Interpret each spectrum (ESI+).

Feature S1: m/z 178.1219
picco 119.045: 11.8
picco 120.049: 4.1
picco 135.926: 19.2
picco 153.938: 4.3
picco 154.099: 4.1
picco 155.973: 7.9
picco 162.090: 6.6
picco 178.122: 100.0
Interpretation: The ion is C11H16NO+. A better scan would help confirm this. RT 11.3 min.

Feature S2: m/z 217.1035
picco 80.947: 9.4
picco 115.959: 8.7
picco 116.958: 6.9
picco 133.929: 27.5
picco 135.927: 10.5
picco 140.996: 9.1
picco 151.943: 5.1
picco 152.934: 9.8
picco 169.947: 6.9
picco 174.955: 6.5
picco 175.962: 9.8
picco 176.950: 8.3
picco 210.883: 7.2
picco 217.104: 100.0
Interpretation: Likely inorganic or metal-containing ion. A better scan would help confirm this. (p = 0.67). RT 11.3 min.

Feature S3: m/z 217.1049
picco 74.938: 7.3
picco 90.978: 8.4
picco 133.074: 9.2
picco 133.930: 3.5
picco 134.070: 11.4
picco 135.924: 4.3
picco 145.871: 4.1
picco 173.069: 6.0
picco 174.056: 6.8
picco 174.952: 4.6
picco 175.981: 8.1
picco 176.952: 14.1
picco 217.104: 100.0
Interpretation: Likely inorganic or metal-containing ion. A better scan would help confirm this. (p = 0.70). RT 11.4 min.

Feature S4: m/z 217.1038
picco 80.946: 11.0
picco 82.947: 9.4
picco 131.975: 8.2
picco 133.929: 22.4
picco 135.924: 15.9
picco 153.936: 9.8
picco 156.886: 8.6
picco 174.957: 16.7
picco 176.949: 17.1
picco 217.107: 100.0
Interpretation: Likely inorganic or metal-containing ion. A better scan would help confirm this. (p = 0.70). RT 11.4 min.

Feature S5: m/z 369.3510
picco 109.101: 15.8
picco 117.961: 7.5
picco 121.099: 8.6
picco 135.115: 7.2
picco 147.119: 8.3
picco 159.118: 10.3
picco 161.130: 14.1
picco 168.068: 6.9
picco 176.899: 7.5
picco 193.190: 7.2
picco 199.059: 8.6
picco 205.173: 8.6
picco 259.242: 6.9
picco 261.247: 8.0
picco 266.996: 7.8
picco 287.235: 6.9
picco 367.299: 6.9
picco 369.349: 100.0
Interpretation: Tentative composition C27H45+. RT 11.5 min.

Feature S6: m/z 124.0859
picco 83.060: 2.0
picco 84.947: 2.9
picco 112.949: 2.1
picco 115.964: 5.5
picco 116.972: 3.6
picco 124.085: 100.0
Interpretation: Tentative composition C6H10N3+. A better scan would help confirm this. RT 11.5 min.

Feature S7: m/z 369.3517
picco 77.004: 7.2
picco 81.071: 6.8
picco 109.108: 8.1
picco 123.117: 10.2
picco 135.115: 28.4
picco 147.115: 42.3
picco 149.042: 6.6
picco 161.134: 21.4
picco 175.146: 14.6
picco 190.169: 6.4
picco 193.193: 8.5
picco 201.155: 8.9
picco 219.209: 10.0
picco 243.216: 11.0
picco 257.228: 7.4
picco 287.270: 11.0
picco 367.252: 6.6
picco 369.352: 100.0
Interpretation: The ion is C27H45+. A better scan would help confirm this. RT 11.5 min.

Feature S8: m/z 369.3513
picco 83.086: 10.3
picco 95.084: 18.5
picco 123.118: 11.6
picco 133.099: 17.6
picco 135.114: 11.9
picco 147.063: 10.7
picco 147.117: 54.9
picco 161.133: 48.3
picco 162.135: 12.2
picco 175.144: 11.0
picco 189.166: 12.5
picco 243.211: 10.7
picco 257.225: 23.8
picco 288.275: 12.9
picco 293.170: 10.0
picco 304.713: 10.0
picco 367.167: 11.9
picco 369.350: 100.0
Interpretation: The ion is C27H45+. RT 11.5 min.

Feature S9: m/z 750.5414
picco 134.102: 12.2
picco 184.071: 100.0 C9H12O4+•
picco 185.076: 13.5
picco 361.275: 14.3
picco 385.272: 26.6
picco 392.294: 12.0 C27H38NO+
picco 577.517: 78.2 C37H69O4+
picco 578.521: 15.4
picco 605.544: 13.5
picco 606.548: 12.0
picco 609.522: 57.8 C41H69O3+
picco 610.525: 23.6
picco 611.541: 13.5 C41H71O3+
picco 747.517: 21.6
picco 747.579: 16.7
picco 747.617: 17.1
picco 748.531: 61.7
picco 750.547: 90.2 precursor
Interpretation: The ion is C43H77NO7P+. Class: Glycerophospholipids. A better scan would help confirm this. (p = 0.91). RT 11.5 min.

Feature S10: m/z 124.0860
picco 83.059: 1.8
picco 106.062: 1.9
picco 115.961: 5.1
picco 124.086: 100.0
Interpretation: Tentative composition C6H10N3+. A better scan would help confirm this. RT 11.5 min.

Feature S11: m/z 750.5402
picco 184.072: 100.0 C5H15NO4P+
picco 185.077: 15.3
picco 385.272: 11.9
picco 392.294: 9.6 C27H38NO+
picco 577.519: 24.2
picco 578.517: 8.4
picco 578.539: 8.1
picco 605.555: 15.2 C42H71NO+•
picco 606.546: 13.8 C38H72NO4+
picco 608.512: 9.0 C37H71NO3P+
picco 609.525: 51.5 C41H69O3+
picco 610.537: 14.4
picco 613.566: 15.3
picco 746.606: 10.1
picco 747.600: 17.9
picco 748.552: 15.6
picco 748.604: 10.3
picco 750.537: 44.6 precursor
Interpretation: Tentative composition C43H77NO7P+. Class: Glycerophospholipids. (p = 0.58). RT 11.6 min.

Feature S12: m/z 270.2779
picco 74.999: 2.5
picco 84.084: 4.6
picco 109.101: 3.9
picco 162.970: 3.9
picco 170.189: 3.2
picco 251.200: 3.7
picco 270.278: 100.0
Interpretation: Tentative composition C17H36NO+. A better scan would help confirm this. RT 11.6 min.

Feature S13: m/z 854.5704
picco 146.980: 19.6
picco 184.072: 34.1
picco 207.998: 13.8
picco 305.979: 21.2
picco 454.321: 7.4
picco 577.516: 7.2
picco 649.513: 13.6
picco 650.507: 9.5
picco 671.502: 49.4
picco 672.502: 9.1
picco 673.496: 8.1
picco 675.540: 10.0 C40H77NaO4P+
picco 795.494: 47.2 C45H73NaO8P+ (loss of C3H9N)
picco 796.507: 17.7
picco 809.001: 8.3
picco 851.540: 7.7
picco 852.539: 12.2
picco 854.567: 100.0 precursor
Interpretation: Likely formula C48H82NO8P ([M+Na]+, ion C48H82NNaO8P+). Class: Glycerophospholipids. A better scan would help confirm this. (p = 0.88). RT 11.6 min.

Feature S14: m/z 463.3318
picco 104.098: 2.4
picco 196.074: 2.3
picco 223.083: 12.2
picco 224.066: 2.3
picco 238.079: 3.7
picco 239.077: 10.2
picco 240.083: 6.7
picco 251.080: 100.0 C15H11N2O2+
picco 252.084: 25.5
picco 323.177: 2.4
picco 350.196: 23.2 C22H26N2O2+•
picco 351.147: 2.9
picco 351.204: 33.5 C22H27N2O2+
picco 352.210: 2.7
picco 363.211: 2.2
picco 377.281: 2.3
picco 445.321: 3.4
picco 463.331: 97.4 precursor
Interpretation: Likely formula C30H42N2O2 ([M+H]+, ion C30H43N2O2+). A better scan would help confirm this. (p = 0.76). RT 11.8 min.
Chance of each structure for C30H42N2O2 [M+H]+: 1,4-bis(octylamino)anthracene-9,10-dione, CCCCCCCCNc1ccc(NCCCCCCCC)c2c1C(=O)c1ccccc1C2=O, p=27%; 1-(2-ethylhexylamino)-4-(octylamino)anthracene-9,10-dione, CCCCCCCCNc1ccc(NCC(CC)CCCC)c2c1C(=O)c1ccccc1C2=O, p=3%; other, p=70%

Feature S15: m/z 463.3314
picco 196.070: 2.1
picco 223.057: 2.8
picco 223.084: 9.8 C14H11N2O+
picco 224.072: 4.1
picco 239.080: 13.1 C14H11N2O2+
picco 240.084: 5.1
picco 248.067: 2.4
picco 251.037: 2.5
picco 251.081: 100.0 C15H11N2O2+
picco 252.085: 18.2
picco 253.091: 2.2
picco 265.100: 4.6
picco 306.143: 2.3
picco 350.197: 25.2 C22H26N2O2+•
picco 351.205: 45.0 C22H27N2O2+
picco 352.209: 5.5
picco 353.202: 3.0
picco 463.331: 86.4 precursor
Interpretation: [M+H]+ of C30H42N2O2; a weak lead is 1,4-bis(octylamino)anthracene-9,10-dione, CCCCCCCCNc1ccc(NCCCCCCCC)c2c1C(=O)c1ccccc1C2=O or something close to it. Class: Anthracenes. (p = 0.52). RT 11.8 min.
Chance of each structure for C30H42N2O2 [M+H]+: 1,4-bis(octylamino)anthracene-9,10-dione, CCCCCCCCNc1ccc(NCCCCCCCC)c2c1C(=O)c1ccccc1C2=O, p=26%; 1,4-bis(2-ethylhexylamino)anthracene-9,10-dione, CCCCC(CC)CNc1ccc(NCC(CC)CCCC)c2c1C(=O)c1ccccc1C2=O, p=26%; other, p=48%

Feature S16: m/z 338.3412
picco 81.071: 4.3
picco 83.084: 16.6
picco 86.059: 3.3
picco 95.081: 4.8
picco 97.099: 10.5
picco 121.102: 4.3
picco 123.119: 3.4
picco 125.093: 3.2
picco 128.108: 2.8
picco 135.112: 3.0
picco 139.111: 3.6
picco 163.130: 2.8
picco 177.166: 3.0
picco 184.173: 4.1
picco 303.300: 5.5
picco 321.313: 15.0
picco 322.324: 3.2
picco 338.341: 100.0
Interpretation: The ion is C22H44NO+. A better scan would help confirm this. RT 11.9 min.

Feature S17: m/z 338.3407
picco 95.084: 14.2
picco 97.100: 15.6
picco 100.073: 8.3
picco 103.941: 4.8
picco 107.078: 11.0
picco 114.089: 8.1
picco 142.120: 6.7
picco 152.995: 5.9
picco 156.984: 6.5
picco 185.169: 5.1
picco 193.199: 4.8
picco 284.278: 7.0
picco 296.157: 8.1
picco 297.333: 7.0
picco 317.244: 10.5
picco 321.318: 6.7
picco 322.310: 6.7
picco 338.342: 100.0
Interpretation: Likely formula C22H43NO ([M+H]+, ion C22H44NO+). RT 11.9 min.

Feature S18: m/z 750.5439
picco 146.980: 34.4
picco 184.071: 46.1 C5H15NO4P+
picco 361.273: 88.7 C23H37O3+
picco 362.276: 16.1
picco 387.282: 19.6
picco 390.274: 23.4 C20H41NO4P+
picco 484.279: 14.1 C25H43NO6P+
picco 549.485: 14.7 C35H65O4+
picco 571.469: 26.3 C37H63O4+
picco 605.546: 36.3 C39H73O4+
picco 606.552: 57.2
picco 607.555: 17.2
picco 609.526: 23.7 C41H69O3+
picco 610.527: 13.1 C37H73NO3P+
picco 695.462: 20.6
picco 747.567: 32.1
picco 748.577: 18.1
picco 750.542: 100.0 precursor
Interpretation: Tentative composition C43H77NO7P+. Class: Glycerophospholipids. (p = 0.81). RT 12.0 min.

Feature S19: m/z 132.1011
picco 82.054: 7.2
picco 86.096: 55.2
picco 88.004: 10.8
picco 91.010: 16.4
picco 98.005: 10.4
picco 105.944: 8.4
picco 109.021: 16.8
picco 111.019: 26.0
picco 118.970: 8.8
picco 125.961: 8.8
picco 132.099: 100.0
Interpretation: Losses from the precursor: CH2O2 to 86.096. RT 12.0 min.

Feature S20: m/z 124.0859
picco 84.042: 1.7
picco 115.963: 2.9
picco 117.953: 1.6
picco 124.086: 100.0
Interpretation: Tentative composition C6H10N3+. A better scan would help confirm this. RT 12.1 min.

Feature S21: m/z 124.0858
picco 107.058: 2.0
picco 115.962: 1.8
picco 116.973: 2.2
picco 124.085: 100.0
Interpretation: Tentative composition C6H10N3+. A better scan would help confirm this. RT 12.1 min.

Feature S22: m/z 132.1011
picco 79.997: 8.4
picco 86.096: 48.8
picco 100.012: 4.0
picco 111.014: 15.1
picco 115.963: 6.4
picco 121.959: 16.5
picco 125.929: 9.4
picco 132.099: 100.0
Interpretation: Losses from the precursor: CH2O2 to 86.096. RT 12.1 min.

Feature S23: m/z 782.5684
picco 86.096: 3.9
picco 124.999: 4.2 C2H6O4P+
picco 146.981: 26.2
picco 184.072: 100.0 C5H15NO4P+
picco 185.075: 2.6
picco 575.501: 5.4 C37H67O4+
picco 577.519: 8.7 C37H69O4+
picco 578.522: 2.3
picco 597.487: 5.0
picco 598.487: 3.2
picco 599.500: 11.8 C39H67O4+
picco 600.505: 5.7
picco 721.481: 6.0
picco 723.493: 17.1 C41H72O8P+ (loss of C3H9N)
picco 724.499: 3.7
picco 780.552: 33.3
picco 782.568: 88.6 precursor
Interpretation: Tentative composition C44H81NO8P+. Class: Glycerophospholipids. (p = 0.70). RT 12.2 min.

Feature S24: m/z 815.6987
picco 125.000: 3.4
picco 146.980: 4.4
picco 184.072: 100.0 C5H15NO4P+
picco 185.076: 8.0
picco 186.076: 2.5
picco 628.535: 2.2
picco 811.597: 8.1
picco 812.533: 2.9
picco 812.608: 10.6
picco 813.614: 6.3
picco 813.676: 4.0
picco 815.695: 12.4 precursor
Interpretation: Likely formula C47H95N2O6P ([M+H]+, ion C47H96N2O6P+). A better scan would help confirm this. (p = 0.77). RT 12.3 min.

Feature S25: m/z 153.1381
picco 123.092: 7.4 C7H11N2+ (loss of C2H6)
picco 125.106: 10.4 C7H13N2+ (loss of C2H4)
picco 153.138: 100.0 precursor
Interpretation: Tentative composition C9H17N2+. A better scan would help confirm this. (p = 0.84). RT 12.3 min.

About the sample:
Source: Mus musculus
MS platform: maXis
Sample: health: autism spectrum disorder model
Dataset: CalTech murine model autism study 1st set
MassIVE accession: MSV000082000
